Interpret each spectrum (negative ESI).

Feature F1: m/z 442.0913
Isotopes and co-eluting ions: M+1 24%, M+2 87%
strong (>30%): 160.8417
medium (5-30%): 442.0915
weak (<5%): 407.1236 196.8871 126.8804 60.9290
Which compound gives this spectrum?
Likely inorganic or metal-containing ion. A better scan would help confirm this. (p = 0.78). tR 6.1 min.

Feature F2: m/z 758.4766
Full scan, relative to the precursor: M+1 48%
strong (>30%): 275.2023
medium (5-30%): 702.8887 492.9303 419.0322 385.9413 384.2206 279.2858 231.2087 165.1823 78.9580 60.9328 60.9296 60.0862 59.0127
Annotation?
Ion formula probably C43H69NO8P-. A better scan would help confirm this. (p = 0.70). tR 6.7 min.
Possible structures for C43H70NO8P [M-H]- (probability): CCC=CCC=CCC=CCC=CCCCCC(=O)OCC(O)COP(=O)(O)OCCNC(=O)CCCC=CCC=CCC=CCC=CCCCCC (11%); other (89%)
Annotated peaks: 275.2023: C18H27O2-; 384.2206: C23H30NO4-

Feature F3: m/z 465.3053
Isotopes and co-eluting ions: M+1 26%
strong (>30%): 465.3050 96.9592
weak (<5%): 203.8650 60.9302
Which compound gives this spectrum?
The ion is C27H45O4S-. tR 6.3 min.

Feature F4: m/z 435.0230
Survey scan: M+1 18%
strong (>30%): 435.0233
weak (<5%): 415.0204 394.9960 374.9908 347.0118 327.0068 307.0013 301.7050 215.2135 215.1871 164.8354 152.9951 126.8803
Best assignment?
Likely inorganic or metal-containing ion. A better scan would help confirm this. (p = 0.78). tR 6.6 min.

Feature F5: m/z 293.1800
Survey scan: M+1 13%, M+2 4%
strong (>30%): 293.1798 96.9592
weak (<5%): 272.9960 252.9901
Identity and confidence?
Likely formula C14H30O4S ([M-H]-, ion C14H29O4S-). tR 6.1 min.

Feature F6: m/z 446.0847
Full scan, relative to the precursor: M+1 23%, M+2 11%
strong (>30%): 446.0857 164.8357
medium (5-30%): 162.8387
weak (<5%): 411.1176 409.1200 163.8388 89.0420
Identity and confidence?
Likely inorganic or metal-containing ion. (p = 0.80). tR 6.1 min.

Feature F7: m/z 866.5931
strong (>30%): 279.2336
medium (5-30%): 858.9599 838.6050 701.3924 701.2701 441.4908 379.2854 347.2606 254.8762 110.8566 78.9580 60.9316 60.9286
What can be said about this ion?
Ion formula probably C48H85NO10P-. Class: Glycerophospholipids. (p = 0.79) The spectrum may be mixed. tR 6.2 min.
Annotated peaks: 279.2336: C18H31O2-; 347.2606: C22H35O3-

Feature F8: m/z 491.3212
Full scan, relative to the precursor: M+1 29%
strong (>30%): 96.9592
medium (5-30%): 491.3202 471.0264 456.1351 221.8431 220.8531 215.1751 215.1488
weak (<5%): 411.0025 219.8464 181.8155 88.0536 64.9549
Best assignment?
Ion formula probably C29H47O4S-. This ion alone may not settle the call. tR 6.5 min.

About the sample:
Source: Danio rerio
Mass spectrometer: Thermo Q Exactive HF-X Orbitrap
Time: 4 weeks
Method: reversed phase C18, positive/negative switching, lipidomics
Genotype: tango2 mutant
Material: muscle
This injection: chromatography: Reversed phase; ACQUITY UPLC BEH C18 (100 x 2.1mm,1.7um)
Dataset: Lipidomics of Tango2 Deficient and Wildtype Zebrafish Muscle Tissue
